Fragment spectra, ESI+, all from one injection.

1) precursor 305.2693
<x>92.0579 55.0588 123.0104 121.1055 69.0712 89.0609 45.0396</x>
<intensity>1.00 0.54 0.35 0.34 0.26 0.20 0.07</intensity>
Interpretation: Tentative composition C17H37O4+. Another ion of the same compound would help confirm this. Elutes at 467 s.

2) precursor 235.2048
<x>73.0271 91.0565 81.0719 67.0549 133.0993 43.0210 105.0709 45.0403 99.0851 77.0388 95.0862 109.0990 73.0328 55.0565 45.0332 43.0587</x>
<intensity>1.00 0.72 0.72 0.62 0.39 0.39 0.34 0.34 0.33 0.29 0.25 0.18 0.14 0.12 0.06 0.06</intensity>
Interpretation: Small ions: 105.0709 C8H9+, 95.0862 C7H11+, 77.0388 C6H5+, 67.0549 C5H7+, 45.0332 C2H5O+. No confident formula. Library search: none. Elutes at 461 s.

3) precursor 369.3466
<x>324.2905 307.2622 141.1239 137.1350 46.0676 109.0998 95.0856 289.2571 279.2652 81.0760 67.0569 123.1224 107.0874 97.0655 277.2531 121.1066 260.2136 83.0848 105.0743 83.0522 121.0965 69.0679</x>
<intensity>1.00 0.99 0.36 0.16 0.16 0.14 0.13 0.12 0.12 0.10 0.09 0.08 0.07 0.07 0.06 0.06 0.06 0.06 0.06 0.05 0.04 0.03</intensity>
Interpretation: Composition C22H45N2O2+; not identified further. This scan alone may not settle the call. Some main peaks are unassigned, so the spectrum may be mixed. Elutes at 462 s.

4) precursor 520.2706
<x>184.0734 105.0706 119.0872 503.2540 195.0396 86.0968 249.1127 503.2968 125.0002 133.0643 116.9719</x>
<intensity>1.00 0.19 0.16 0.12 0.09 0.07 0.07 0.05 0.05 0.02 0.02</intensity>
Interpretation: Small ions: 105.0706 C8H9+, 86.0968 C5H12N+. No confident formula. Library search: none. Elutes at 461 s.

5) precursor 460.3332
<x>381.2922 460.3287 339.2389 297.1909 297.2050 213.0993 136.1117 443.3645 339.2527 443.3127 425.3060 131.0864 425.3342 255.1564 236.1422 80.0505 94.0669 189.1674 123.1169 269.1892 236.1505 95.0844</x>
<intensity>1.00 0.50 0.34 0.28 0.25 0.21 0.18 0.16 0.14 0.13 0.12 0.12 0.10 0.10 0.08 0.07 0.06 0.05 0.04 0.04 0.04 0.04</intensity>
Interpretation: Small ions: 131.0864 C10H11+, 80.0505 C5H6N+. No confident formula. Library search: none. Elutes at 462 s.

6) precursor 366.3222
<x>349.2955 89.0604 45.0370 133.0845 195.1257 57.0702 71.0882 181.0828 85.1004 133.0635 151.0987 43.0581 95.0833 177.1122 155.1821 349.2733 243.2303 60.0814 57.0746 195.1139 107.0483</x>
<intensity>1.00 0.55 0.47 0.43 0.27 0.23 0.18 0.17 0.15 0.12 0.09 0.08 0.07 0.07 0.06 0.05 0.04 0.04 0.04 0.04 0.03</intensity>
<ann>"C19H41O5+" "" "" "" "" "C4H9+" "" "" "C6H13+" "" "" "" "" "" "" "" "" "" "" "" ""</ann>
Interpretation: C19H44NO5+; most likely C19H40O5 as [M+NH4]+. No structure assigned. Class: Organooxygen compounds. This scan alone may not settle the call. Estimated probability 0.91. Elutes at 465 s.
Possible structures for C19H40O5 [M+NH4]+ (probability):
2-[2-[2-(2-undecoxyethoxy)ethoxy]ethoxy]ethanol, CCCCCCCCCCCOCCOCCOCCOCCO: 0.11
2-[2-[2-[2-(8-methyldecoxy)ethoxy]ethoxy]ethoxy]ethanol, CCC(C)CCCCCCCOCCOCCOCCOCCO: 0.03
other: 0.86

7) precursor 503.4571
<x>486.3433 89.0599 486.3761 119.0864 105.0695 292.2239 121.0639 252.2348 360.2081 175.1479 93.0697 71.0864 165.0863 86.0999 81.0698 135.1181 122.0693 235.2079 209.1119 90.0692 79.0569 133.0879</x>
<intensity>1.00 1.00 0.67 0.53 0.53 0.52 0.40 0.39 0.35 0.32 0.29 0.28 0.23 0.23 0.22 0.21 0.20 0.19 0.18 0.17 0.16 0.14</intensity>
<ann>"" "" "" "C9H11+" "C8H9+" "" "C8H9O+" "C16H30NO+" "" "C13H19+" "C7H9+" "C5H11+" "" "" "C6H9+" "C10H15+" "" "C16H27O+" "" "" "" ""</ann>
Interpretation: Composition C32H59N2O2+; not identified further. Another ion of the same compound would help confirm this. Estimated probability 0.92. Elutes at 463 s.

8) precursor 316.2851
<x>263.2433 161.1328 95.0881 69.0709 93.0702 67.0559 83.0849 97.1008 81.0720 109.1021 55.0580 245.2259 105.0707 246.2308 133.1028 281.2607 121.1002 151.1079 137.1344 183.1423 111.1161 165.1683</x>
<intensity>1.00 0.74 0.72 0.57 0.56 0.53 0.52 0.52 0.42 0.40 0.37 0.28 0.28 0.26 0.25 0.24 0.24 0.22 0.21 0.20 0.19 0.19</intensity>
<ann>"" "C12H17+" "" "C5H9+" "C7H9+" "" "C6H11+" "C7H13+" "" "C8H13+" "" "C18H29+" "C8H9+" "" "C10H13+" "" "C9H13+" "" "" "" "C8H15+" ""</ann>
Interpretation: Composition C18H38NO3+; not identified further. Class: Fatty Acyls. Estimated probability 1.00. Elutes at 460 s.

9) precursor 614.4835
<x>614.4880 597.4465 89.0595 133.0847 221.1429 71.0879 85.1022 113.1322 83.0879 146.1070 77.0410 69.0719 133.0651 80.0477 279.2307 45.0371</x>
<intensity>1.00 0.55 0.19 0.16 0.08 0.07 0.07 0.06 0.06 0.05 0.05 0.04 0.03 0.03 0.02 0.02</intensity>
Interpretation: Tentative composition C31H68NO10+. Elutes at 464 s.

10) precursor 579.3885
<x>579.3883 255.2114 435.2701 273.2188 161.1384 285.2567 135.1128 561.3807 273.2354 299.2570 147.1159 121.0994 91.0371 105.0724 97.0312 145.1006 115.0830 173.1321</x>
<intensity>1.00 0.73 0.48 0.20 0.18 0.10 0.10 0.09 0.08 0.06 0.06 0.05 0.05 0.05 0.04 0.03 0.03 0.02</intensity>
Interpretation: Composition C33H55O8+; not identified further. This scan alone may not settle the call. Elutes at 461 s.

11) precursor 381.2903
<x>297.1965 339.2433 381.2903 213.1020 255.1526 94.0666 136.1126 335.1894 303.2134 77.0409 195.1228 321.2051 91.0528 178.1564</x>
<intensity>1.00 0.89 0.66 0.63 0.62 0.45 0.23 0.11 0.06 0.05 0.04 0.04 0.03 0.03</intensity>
<ann>"C19H25N2O+" "C22H31N2O+" "C25H37N2O+ (precursor)" "C13H13N2O+" "" "C6H8N+" "C9H14N+" "" "C23H27+" "" "" "" "" ""</ann>
Interpretation: [M+H]+ of C25H36N2O; a weak lead is 1,3-bis[2,6-di(propan-2-yl)phenyl]urea, CC(C)c1cccc(C(C)C)c1NC(=O)Nc1c(C(C)C)cccc1C(C)C or something close to it. Class: Benzene and substituted derivatives. Estimated probability 0.52. Elutes at 459 s.
Possible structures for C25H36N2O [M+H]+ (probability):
1,3-bis[2,6-di(propan-2-yl)phenyl]urea, CC(C)c1cccc(C(C)C)c1NC(=O)Nc1c(C(C)C)cccc1C(C)C: 0.37
other: 0.63

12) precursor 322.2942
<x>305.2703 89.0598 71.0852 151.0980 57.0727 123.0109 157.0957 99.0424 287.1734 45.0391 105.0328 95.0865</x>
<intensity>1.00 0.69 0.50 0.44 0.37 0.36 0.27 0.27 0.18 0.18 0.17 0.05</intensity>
<ann>"C17H37O4+" "" "C5H11+" "C6H15O4+" "" "" "" "" "" "" "" "C7H11+"</ann>
Interpretation: C17H40NO4+; most likely C17H36O4 as [M+NH4]+. No structure assigned. Estimated probability 0.70. Elutes at 467 s.
Possible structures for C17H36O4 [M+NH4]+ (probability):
2-[2-(2-undecoxyethoxy)ethoxy]ethanol, CCCCCCCCCCCOCCOCCOCCO: 0.44
other: 0.56

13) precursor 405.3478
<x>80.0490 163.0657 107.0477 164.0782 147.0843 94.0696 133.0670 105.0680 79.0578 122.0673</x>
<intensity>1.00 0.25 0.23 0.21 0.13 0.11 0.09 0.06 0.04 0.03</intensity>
<ann>"C5H6N+" "" "" "" "" "" "" "" "" ""</ann>
Interpretation: Tentative composition C25H45N2O2+. This scan alone may not settle the call. Estimated probability 0.78. Elutes at 459 s.

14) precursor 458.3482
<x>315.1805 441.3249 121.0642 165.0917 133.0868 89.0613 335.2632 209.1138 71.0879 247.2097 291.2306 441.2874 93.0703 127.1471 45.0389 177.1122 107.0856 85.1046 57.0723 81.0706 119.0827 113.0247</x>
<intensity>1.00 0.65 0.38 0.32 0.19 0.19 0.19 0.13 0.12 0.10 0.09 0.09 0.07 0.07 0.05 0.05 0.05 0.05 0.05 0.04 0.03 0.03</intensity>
<ann>"C16H27O6+" "C25H45O6+" "C8H9O+" "C10H13O2+" "" "" "" "" "" "" "" "" "C7H9+" "C9H19+" "" "" "C8H11+" "" "" "" "" ""</ann>
Interpretation: [M+NH4]+ of C25H44O6; a weak lead is CCCCCCC(C)(C)c1ccc(OCCOCCOCCOCCOCCO)cc1 or something close to it. Class: Benzene and substituted derivatives. Estimated probability 0.52. Elutes at 464 s.
Possible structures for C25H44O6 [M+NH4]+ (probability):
CCCCCCC(C)(C)c1ccc(OCCOCCOCCOCCOCCO)cc1: 0.40
CCCCCCCCCc1ccc(OCCOCCOCCOCCOCCO)cc1: 0.06
CCC(C)CCC(CC)c1ccc(OCCOCCOCCOCCOCCO)cc1: 0.04
CCCCCC(C)(CC)c1ccc(OCCOCCOCCOCCOCCO)cc1: 0.04
other: 0.46

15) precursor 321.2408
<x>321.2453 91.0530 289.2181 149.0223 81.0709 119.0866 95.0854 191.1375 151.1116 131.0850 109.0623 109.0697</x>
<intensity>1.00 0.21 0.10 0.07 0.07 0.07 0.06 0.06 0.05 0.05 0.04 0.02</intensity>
<ann>"C20H33O3+ (precursor)" "C7H7+" "C19H29O2+" "" "C6H9+" "C9H11+" "C7H11+" "" "C10H15O+" "C10H11+" "" ""</ann>
Interpretation: Composition C20H33O3+; not identified further. This scan alone may not settle the call. Estimated probability 0.94. Elutes at 462 s.

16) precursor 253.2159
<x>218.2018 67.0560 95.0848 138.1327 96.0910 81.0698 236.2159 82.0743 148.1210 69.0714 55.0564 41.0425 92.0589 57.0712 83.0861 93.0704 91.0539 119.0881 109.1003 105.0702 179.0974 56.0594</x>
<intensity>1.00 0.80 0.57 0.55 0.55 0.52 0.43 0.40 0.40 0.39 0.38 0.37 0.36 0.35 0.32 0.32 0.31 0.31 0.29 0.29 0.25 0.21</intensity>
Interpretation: Composition C16H29O2+; not identified further. Elutes at 465 s.

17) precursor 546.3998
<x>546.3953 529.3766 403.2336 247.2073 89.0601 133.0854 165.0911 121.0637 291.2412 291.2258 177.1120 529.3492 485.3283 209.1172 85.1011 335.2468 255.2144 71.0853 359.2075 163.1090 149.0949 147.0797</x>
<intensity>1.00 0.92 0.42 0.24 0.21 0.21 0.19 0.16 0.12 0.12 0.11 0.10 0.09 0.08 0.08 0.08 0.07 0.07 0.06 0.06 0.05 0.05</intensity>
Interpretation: Mass differences fit NH3 to 529.3766. Small ions: 89.0601 C4H9O2+, 85.1011 C6H13+, 71.0853 C5H11+. Often a marker: 89.0601 (polyethylene glycol unit); isomers are possible. No confident formula. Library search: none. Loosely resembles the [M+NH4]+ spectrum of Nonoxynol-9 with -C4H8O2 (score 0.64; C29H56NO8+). Elutes at 460 s.

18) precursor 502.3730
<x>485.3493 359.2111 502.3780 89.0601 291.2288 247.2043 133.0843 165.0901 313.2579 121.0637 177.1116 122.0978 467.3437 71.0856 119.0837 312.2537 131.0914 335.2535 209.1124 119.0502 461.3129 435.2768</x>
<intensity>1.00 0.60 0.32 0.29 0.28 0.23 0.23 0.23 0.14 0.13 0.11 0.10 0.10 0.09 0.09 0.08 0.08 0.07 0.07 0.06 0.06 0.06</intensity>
<ann>"C27H49O7+" "" "C27H52NO7+ (precursor)" "" "" "C17H27O+" "" "C10H13O2+" "" "C8H9O+" "" "" "" "C5H11+" "" "C18H34NO3+" "" "" "" "C8H7O+" "" ""</ann>
Interpretation: C27H52NO7+; most likely C27H48O7 as [M+NH4]+. No structure assigned. Class: Benzene and substituted derivatives. Estimated probability 0.87. Elutes at 462 s.
Possible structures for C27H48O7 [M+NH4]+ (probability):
CCCCCCC(C)(C)c1ccc(OCCOCCOCCOCCOCCOCCO)cc1: 0.13
CCCCCCCCCc1ccc(OCCOCCOCCOCCOCCOCCO)cc1: 0.12
other: 0.75

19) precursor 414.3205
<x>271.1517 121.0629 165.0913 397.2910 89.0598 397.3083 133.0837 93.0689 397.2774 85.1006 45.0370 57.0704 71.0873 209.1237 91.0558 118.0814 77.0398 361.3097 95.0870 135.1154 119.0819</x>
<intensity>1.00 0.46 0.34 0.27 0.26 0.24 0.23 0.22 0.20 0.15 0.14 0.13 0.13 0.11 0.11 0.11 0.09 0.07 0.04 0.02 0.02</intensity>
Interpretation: Composition C23H44NO5+; not identified further. This scan alone may not settle the call. Elutes at 466 s.

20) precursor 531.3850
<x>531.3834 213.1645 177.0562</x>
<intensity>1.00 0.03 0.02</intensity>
<ann>"C27H56NaO8+ (precursor)" "C16H21+" ""</ann>
Interpretation: C27H56NaO8+; most likely C27H56O8 as [M+Na]+. No structure assigned. Class: Organooxygen compounds. Another ion of the same compound would help confirm this. Estimated probability 0.90. Elutes at 467 s.

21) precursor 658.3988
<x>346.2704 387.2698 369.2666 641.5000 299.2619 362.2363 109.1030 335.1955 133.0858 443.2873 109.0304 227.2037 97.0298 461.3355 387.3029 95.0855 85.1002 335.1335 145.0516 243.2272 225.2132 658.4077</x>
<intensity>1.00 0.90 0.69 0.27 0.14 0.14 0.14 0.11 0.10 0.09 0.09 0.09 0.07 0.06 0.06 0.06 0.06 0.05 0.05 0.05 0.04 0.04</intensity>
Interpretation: Small ions: 97.0298 C5H5O2+, 85.1002 C6H13+. No confident formula. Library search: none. Elutes at 461 s.

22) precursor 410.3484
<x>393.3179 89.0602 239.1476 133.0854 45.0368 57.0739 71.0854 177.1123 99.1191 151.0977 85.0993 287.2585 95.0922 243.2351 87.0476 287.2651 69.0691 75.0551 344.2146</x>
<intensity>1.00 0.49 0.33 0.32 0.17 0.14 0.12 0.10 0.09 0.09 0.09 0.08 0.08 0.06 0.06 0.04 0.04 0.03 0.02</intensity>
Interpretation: Composition C21H48NO6+; not identified further. This scan alone may not settle the call. Elutes at 462 s.

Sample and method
Source given for the study: unidentified soil organisms
Instrument: TripleTOF 5600
Study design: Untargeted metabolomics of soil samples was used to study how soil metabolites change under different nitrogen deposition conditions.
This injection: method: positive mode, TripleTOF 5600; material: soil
Data set: Nitrogen deposition soil samples
Accession: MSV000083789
